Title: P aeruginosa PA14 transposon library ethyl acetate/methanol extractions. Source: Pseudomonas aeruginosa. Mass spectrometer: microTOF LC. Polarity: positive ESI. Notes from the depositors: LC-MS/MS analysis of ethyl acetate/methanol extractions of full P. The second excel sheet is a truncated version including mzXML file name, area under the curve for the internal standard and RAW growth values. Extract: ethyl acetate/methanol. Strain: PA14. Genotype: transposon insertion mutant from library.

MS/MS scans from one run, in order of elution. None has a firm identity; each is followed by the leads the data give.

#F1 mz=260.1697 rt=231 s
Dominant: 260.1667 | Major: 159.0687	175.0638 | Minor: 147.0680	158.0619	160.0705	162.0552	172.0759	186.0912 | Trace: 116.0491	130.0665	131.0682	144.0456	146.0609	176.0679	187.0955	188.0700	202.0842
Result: Reads as calcium adduct ion (CaC15H26N+). Confidence 0.70.

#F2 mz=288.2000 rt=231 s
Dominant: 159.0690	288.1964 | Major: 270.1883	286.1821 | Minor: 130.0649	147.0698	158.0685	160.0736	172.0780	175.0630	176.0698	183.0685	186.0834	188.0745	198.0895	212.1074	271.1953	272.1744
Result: Best ion formula, uncertain: C18H26NO2+. Confidence 0.72.
Annotated peaks: 130.0649 C9H8N+ loss of C9H18O2; 176.0698 C10H10NO2+ loss of C8H16; 270.1883 C18H24NO+ loss of H2O; 288.1964 C18H26NO2+ precursor

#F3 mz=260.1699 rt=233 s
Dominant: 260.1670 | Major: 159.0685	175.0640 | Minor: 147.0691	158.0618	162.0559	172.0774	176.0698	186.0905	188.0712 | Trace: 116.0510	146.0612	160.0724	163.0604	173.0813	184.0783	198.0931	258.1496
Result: Reads as calcium adduct ion (CaC15H26N+). Confidence 0.82.
